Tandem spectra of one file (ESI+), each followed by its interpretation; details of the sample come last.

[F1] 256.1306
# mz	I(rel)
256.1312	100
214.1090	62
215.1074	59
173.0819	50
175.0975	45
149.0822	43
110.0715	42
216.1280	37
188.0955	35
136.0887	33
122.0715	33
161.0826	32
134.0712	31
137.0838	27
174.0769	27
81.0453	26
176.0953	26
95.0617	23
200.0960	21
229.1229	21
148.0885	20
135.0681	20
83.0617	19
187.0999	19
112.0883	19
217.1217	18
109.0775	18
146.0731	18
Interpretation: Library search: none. No formula scored well. By mass alone: 173.0819 C8H13O4+, 122.0715 C6H8N3+, 110.0715 C5H8N3+, 81.0453 C4H5N2+. Elutes at 10.6 min.

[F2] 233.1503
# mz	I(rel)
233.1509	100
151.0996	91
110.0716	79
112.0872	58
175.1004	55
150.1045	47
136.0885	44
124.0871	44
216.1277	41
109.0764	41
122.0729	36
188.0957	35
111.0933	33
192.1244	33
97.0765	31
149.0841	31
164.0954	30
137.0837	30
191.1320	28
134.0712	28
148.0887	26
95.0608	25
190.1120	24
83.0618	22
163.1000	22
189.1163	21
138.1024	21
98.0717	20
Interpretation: The ion is C11H17N6+. This ion alone may not settle the call. Elutes at 10.7 min.

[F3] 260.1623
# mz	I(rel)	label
260.1631	100	C12H18N7+ precursor
112.0872	75	C5H10N3+
110.0716	72	C5H8N3+
136.0869	68	C7H10N3+
177.1159	65
151.0976	62	C7H11N4+
155.0702	59
137.0838	52	C6H9N4+
109.0775	47	C6H9N2+
124.0885	45
175.1002	42
202.1119	42
138.1042	41
85.0774	40	C4H9N2+
149.0843	39
218.1408	39	C11H16N5+ loss of CH2N2
97.0766	38	C5H9N2+
163.0976	38	C8H11N4+ loss of C4H7N3
122.0716	37	C6H8N3+
243.1359	36	C12H15N6+ loss of NH3
150.1024	36	C8H12N3+
219.1382	35
95.0618	34	C5H7N2+
111.0932	34	C6H11N2+
173.0839	32	C9H9N4+ loss of C3H9N3
134.0728	32	C7H8N3+
161.0840	32
148.0885	31	C8H10N3+
Interpretation: Tentative composition C12H18N7+. This ion alone may not settle the call. Elutes at 10.7 min.

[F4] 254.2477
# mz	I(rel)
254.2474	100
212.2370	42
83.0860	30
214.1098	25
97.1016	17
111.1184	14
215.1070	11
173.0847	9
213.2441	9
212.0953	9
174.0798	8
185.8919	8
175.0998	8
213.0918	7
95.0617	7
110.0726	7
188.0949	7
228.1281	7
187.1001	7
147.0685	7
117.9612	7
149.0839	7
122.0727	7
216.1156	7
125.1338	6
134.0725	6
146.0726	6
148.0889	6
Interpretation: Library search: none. No formula scored well. By mass alone: 97.1016 C7H13+, 83.0860 C6H11+. Elutes at 10.8 min.

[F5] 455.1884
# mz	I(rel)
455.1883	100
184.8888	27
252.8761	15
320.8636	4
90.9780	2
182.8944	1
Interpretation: The ion is C20H32NaO10+. This ion alone may not settle the call. Elutes at 10.8 min.

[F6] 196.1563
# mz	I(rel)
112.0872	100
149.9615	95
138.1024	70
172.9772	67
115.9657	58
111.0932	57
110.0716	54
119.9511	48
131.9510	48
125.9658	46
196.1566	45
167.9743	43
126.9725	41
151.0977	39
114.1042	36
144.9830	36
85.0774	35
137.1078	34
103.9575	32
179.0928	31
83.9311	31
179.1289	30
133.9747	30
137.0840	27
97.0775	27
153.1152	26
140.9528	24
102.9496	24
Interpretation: Tentative composition C9H18N5+. This ion alone may not settle the call. Some main peaks are unassigned, so the spectrum may be mixed. Elutes at 10.9 min.

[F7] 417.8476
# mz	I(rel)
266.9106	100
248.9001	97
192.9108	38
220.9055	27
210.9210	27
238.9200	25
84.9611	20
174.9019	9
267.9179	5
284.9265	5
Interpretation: Likely inorganic or metal-containing ion. Elutes at 11.3 min.

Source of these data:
Organism listed for the study: Homo sapiens
Mass spectrometer: Q Exactive
Study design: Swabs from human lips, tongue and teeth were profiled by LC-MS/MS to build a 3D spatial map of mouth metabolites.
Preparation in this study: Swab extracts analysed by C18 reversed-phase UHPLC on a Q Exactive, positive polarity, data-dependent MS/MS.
Method: C18 RP-UHPLC, Q Exactive, positive mode
Study: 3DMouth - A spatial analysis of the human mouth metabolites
